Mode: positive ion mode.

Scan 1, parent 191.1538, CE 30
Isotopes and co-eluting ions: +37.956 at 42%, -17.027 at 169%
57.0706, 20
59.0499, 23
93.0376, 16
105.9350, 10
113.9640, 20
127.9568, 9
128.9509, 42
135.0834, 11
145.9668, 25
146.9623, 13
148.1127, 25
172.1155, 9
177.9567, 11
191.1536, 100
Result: By mass alone: 148.1127 C10H14N+, 57.0706 C4H9+. Formula: undetermined. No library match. Retention time: 8.6 min.

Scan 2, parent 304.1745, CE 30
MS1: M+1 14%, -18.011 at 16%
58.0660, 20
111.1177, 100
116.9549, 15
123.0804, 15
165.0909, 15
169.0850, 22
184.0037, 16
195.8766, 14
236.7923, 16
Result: Assigned ions: 111.1177 C8H15+, 58.0660 C3H8N+. Ion formula probably C14H26NO6+. Confidence 0.53. Retention time: 8.6 min.

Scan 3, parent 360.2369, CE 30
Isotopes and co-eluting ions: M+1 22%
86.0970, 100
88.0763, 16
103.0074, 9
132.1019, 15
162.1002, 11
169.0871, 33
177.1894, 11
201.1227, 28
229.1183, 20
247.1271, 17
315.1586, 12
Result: Ion formula probably C18H34NO6+. Confidence 0.83. Retention time: 8.6 min.
Ranked candidates for C18H33NO6 [M+H]+: CCC(C)C(C(=O)O)N(C(=O)CCCCCO)C(=O)CCCCCO (0.28) | CC(C)CC(C(=O)O)N(C(=O)CCCCCO)C(=O)CCCCCO (in silico) (0.03) | none of these (0.69)

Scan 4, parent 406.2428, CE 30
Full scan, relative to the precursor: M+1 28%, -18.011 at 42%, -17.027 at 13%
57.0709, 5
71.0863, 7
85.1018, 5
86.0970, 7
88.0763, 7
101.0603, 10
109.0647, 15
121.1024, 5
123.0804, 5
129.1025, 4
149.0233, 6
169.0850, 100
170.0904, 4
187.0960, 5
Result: By mass alone: 109.0647 C7H9O+, 101.0603 C5H9O2+, 88.0763 C4H10NO+, 86.0970 C5H12N+, 71.0863 C5H11+. Formula: undetermined. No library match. Retention time: 8.6 min.

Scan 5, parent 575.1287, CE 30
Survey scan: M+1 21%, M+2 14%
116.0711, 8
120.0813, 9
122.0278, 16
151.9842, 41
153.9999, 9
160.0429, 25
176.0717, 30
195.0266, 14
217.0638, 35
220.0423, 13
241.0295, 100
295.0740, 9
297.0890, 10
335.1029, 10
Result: Tentatively CC1(C)SC(C(NC(=O)Cc2ccccc2)C(=O)NC(CSSCC(N)C(=O)O)C(=O)O)NC1C(=O)O or a related isomer (C22H30N4O8S3, [M+H]+). Likely class: Carboxylic acids and derivatives. Confidence 0.52. Retention time: 8.6 min.
Ranked candidates for C22H30N4O8S3 [M+H]+: CC1(C)SC(C(NC(=O)Cc2ccccc2)C(=O)NC(CSSCC(N)C(=O)O)C(=O)O)NC1C(=O)O (0.42) | none of these (0.58)

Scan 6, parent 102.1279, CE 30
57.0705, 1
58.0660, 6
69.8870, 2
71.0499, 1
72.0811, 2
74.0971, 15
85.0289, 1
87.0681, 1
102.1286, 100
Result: Losses from the precursor: C2H4 to 74.0971. Likely Triethylamine, CCN(CC)CC (C6H15N, [M+H]+). Likely class: Organonitrogen compounds. Confidence 0.76. Retention time: 8.6 min.
Ranked candidates for C6H15N [M+H]+: Triethylamine, CCN(CC)CC (0.76) | none of these (0.24)

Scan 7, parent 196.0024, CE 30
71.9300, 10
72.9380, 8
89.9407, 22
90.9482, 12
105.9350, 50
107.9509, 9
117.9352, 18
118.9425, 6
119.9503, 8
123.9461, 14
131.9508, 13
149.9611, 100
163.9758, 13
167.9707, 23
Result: Likely inorganic or metal-containing ion. Confidence 0.80. Retention time: 8.6 min.

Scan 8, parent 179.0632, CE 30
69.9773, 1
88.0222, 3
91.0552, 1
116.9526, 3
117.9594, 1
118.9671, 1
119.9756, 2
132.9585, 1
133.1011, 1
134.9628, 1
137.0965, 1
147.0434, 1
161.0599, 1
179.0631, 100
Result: Likely inorganic or metal-containing ion. A better scan would help confirm this. Confidence 0.78. Retention time: 8.6 min.

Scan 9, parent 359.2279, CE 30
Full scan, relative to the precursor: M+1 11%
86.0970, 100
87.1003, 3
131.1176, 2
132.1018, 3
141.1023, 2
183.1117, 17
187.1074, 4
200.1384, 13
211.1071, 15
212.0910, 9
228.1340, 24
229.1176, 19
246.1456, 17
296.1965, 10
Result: Tentatively Leu-Asn-Ile, CCC(C)C(NC(=O)C(CC(N)=O)NC(=O)C(N)CC(C)C)C(=O)O or a related isomer (C16H30N4O5, [M+H]+). Confidence 0.52. Retention time: 8.6 min.
Ranked candidates for C16H30N4O5 [M+H]+: Leu-Asn-Ile, CCC(C)C(NC(=O)C(CC(N)=O)NC(=O)C(N)CC(C)C)C(=O)O (0.17) | Ile-Asn-Ile, CCC(C)C(N)C(=O)NC(CC(N)=O)C(=O)NC(C(=O)O)C(C)CC (0.12) | Ile-Asn-Leu, CCC(C)C(N)C(=O)NC(CC(N)=O)C(=O)NC(CC(C)C)C(=O)O (0.07) | Leu-Asn-Leu, CC(C)CC(N)C(=O)NC(CC(N)=O)C(=O)NC(CC(C)C)C(=O)O (0.06) | none of these (0.58)

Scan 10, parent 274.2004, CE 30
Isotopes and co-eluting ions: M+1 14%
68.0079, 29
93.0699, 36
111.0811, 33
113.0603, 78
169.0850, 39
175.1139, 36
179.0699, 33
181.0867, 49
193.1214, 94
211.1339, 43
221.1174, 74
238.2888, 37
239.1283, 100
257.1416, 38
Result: Ion formula probably C14H28NO4+. A better scan would help confirm this. Some main peaks are unassigned, so the spectrum may be mixed. Retention time: 8.7 min.

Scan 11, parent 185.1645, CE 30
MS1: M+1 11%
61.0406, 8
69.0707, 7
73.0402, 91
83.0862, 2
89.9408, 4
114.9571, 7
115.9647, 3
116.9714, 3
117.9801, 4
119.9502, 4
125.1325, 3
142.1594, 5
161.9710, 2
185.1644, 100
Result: Main product ions: 73.0402 C2H5N2O+, 69.0707 C5H9+. Ion formula probably C10H21N2O+. Confidence 0.59. Retention time: 8.7 min.

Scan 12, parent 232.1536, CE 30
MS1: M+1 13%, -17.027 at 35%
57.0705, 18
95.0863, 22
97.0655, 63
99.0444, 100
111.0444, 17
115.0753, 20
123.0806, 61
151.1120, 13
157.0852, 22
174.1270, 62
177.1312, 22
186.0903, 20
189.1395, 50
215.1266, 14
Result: C11H22NO4+; most likely C11H18O4 as [M+NH4]+. No structure assigned. Confidence 0.84. Retention time: 8.7 min.

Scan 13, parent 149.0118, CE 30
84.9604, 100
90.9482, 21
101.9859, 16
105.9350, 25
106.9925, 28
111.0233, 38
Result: Likely inorganic or metal-containing ion. A better scan would help confirm this. Confidence 0.78. Retention time: 8.7 min.

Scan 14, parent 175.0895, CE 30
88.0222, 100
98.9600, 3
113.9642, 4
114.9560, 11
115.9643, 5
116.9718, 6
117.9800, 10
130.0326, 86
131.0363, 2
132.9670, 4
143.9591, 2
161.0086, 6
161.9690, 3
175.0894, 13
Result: Losses from the precursor: C2H7N to 130.0326. Peaks explained: 130.0326 C5H8NOS+, 88.0222 C3H6NS+. C7H15N2OS+; most likely C7H14N2OS as [M+H]+. No structure assigned. Confidence 0.89. Retention time: 8.7 min.
Ranked candidates for C7H14N2OS [M+H]+: N,N-dimethylmorpholine-4-carbothioamide, CN(C)C(=S)N1CCOCC1 (0.37) | none of these (0.63)

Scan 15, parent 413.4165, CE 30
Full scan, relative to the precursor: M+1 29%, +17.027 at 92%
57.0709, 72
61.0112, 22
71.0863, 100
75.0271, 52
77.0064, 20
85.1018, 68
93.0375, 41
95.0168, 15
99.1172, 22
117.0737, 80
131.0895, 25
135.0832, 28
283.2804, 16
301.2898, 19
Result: By mass alone: 99.1172 C7H15+, 85.1018 C6H13+, 71.0863 C5H11+. Formula: undetermined. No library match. Retention time: 8.7 min.

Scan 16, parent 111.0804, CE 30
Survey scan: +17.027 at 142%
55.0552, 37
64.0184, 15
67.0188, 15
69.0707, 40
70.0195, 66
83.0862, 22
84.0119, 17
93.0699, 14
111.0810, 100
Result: Losses from the precursor: H2O to 93.0699, CO to 83.0862, C2H2O to 69.0707. Ion formula probably C7H11O+. Confidence 0.85. Retention time: 8.7 min.
Ranked candidates: 5-propyloxolan-2-one, CCCC1CCC(=O)O1 as [M+H-H2O]+ (0.30) | 5-methylcyclopent-2-ene-1-carbaldehyde, CC1CC=CC1C=O as [M+H]+ (0.03) | none of these (0.67)

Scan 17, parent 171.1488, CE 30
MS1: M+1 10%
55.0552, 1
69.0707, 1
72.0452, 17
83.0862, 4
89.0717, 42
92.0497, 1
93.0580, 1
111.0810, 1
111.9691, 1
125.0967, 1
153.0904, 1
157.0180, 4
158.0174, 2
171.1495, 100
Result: Tentatively 3-Cyclohexyl-1,1-dimethylurea, CN(C)C(=O)NC1CCCCC1 (C9H18N2O, [M+H]+). Confidence 0.65. Retention time: 8.7 min.
Ranked candidates for C9H18N2O [M+H]+: 3-Cyclohexyl-1,1-dimethylurea, CN(C)C(=O)NC1CCCCC1 (0.65) | none of these (0.35)

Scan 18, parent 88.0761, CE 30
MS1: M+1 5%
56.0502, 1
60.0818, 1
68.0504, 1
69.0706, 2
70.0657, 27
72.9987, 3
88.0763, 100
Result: Losses from the precursor: H2O to 70.0657. The ion is C4H10NO+. Confidence 0.92. Retention time: 8.7 min.
Ranked candidates: Diethanolamine, OCCNCCO as [M+H-H2O]+ (0.28) | 1,2-dimethylaziridin-2-ol, CN1CC1(C)O as [M+H]+ (0.05) | 2-(1-Aziridinyl)ethanol, OCCN1CC1 as [M+H]+ (0.04) | none of these (0.63)

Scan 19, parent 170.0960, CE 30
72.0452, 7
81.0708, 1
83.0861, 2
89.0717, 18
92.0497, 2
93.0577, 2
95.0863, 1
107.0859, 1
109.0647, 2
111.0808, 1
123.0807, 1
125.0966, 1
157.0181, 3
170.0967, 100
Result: Assigned ions: 92.0497 C6H6N+, 81.0708 C6H9+. The ion is C12H12N+. Retention time: 8.7 min.

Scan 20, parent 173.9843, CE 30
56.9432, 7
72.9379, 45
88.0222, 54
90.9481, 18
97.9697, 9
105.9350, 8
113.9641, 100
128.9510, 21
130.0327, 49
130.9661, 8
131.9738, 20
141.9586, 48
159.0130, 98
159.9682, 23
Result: Likely inorganic or metal-containing ion. Confidence 0.80. Retention time: 8.7 min.

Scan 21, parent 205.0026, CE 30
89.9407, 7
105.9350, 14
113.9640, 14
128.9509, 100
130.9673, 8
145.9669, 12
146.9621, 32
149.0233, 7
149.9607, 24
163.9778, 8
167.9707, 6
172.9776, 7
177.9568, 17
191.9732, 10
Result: Likely inorganic or metal-containing ion. Confidence 0.80. Retention time: 8.7 min.

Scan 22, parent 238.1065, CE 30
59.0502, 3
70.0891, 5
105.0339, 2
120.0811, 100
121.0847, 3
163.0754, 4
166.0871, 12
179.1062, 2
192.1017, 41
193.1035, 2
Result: Losses from the precursor: CH2O2 to 192.1017. Fragment formulas: 192.1017 C11H14NO2+, 166.0871 C9H12NO2+, 163.0754 C10H11O2+, 120.0811 C8H10N+. C12H16NO4+; most likely C12H15NO4 as [M+H]+. No structure assigned. Likely class: Carboxylic acids and derivatives. Confidence 0.96. Retention time: 8.7 min.
Ranked candidates for C12H15NO4 [M+H]+: N-lactoyl-phenylalanine, CC(O)C(=O)NC(Cc1ccccc1)C(=O)O (0.30) | 3-hydroxypropionyl phenylalanine, O=C(CCO)NC(Cc1ccccc1)C(=O)O (0.07) | none of these (0.63)

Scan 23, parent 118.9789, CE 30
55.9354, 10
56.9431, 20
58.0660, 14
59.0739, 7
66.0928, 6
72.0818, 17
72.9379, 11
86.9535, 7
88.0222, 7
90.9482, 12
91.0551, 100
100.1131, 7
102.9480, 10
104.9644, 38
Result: Likely inorganic or metal-containing ion. A better scan would help confirm this. Confidence 0.78. Retention time: 8.7 min.

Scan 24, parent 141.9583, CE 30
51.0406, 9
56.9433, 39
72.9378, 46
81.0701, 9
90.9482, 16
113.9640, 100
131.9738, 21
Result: Likely inorganic or metal-containing ion. Confidence 0.80. Retention time: 8.7 min.

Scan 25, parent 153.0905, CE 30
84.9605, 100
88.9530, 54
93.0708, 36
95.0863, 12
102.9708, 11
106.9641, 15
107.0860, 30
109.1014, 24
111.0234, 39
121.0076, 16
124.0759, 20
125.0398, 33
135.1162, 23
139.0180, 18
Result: Losses from the precursor: CO2 to 109.1014, CH2O2 to 107.0860, C2H4O2 to 93.0708. C9H13O2+; most likely C9H12O2 as [M+H]+. No structure assigned. Some main peaks are unassigned, so the spectrum may be mixed. Retention time: 8.7 min.

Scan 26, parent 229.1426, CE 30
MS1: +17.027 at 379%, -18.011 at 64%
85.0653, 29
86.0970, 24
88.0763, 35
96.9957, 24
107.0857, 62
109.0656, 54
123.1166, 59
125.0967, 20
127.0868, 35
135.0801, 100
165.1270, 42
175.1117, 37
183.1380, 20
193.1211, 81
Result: Losses from the precursor: CH2O2 to 183.1380, 3 H2O to 175.1117, CH2O2 + H2O to 165.1270. By mass alone: 125.0967 C8H13O+, 109.0656 C7H9O+, 107.0857 C8H11+, 86.0970 C5H12N+, 85.0653 C5H9O+. Often a marker: 86.0970 (leucine or isoleucine immonium); isomers are possible. Formula: undetermined. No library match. Retention time: 8.7 min.

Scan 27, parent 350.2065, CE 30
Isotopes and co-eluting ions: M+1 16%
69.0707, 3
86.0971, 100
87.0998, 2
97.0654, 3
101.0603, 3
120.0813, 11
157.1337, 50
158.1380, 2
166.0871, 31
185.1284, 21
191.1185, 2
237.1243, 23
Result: Peaks explained: 237.1243 C12H17N2O3+, 185.1284 C9H17N2O2+, 166.0871 C9H12NO2+, 157.1337 C8H17N2O+, 120.0813 C8H10N+, 86.0971 C5H12N+. Likely Ile-Ala-Phe, CCC(C)C(N)C(=O)NC(C)C(=O)NC(Cc1ccccc1)C(=O)O or a close isomer (C18H27N3O4, [M+H]+). Likely class: Polypeptides. Confidence 0.73. Retention time: 8.8 min.
Ranked candidates for C18H27N3O4 [M+H]+: Ile-Ala-Phe, CCC(C)C(N)C(=O)NC(C)C(=O)NC(Cc1ccccc1)C(=O)O (0.73) | Leu-Ala-Phe, CC(C)CC(N)C(=O)NC(C)C(=O)NC(Cc1ccccc1)C(=O)O (0.06) | none of these (0.21)

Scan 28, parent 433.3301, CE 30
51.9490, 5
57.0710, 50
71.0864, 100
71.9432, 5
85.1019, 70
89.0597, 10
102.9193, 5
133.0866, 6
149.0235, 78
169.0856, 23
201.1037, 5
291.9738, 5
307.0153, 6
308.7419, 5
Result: Main product ions: 149.0235 C8H5O3+, 85.1019 C6H13+, 71.0864 C5H11+. C27H45O4+; most likely C27H44O4 as [M+H]+. No structure assigned. Likely class: Benzene and substituted derivatives. Confidence 0.90. Retention time: 8.8 min.
Ranked candidates for C27H44O4 [M+H]+: CC(C)CCCCCCCOC(=O)c1ccccc1C(=O)OCCCCCCC(C)C (0.14) | 2-O-decyl 1-O-nonyl benzene-1,2-dicarboxylate, CCCCCCCCCCOC(=O)c1ccccc1C(=O)OCCCCCCCCC (0.09) | none of these (0.77)

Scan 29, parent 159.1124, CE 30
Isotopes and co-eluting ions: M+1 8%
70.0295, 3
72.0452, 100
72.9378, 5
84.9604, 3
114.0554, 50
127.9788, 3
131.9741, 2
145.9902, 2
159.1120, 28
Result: Losses from the precursor: C2H7N to 114.0554. Peaks explained: 114.0554 C5H8NO2+, 72.0452 C3H6NO+. Tentatively N,N-dimethylmorpholine-4-carboxamide, CN(C)C(=O)N1CCOCC1 (C7H14N2O2, [M+H]+). Confidence 0.55. Retention time: 8.8 min.
Ranked candidates for C7H14N2O2 [M+H]+: N,N-dimethylmorpholine-4-carboxamide, CN(C)C(=O)N1CCOCC1 (0.55) | none of these (0.45)

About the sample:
Organism or sample type: Homo sapiens
MS platform: Agilent 6545 QTOF
Sample metadata: strain: MDA-MB-231; material: breast cancer cells; genotype: KDM2B knockdown (shKDM2B); extract: 80% methanol; chromatography: Reversed phase; Agilent InfityLab Poroshell 120 SB-C18 (100 x 2.1mm, 2.7um)
Dataset: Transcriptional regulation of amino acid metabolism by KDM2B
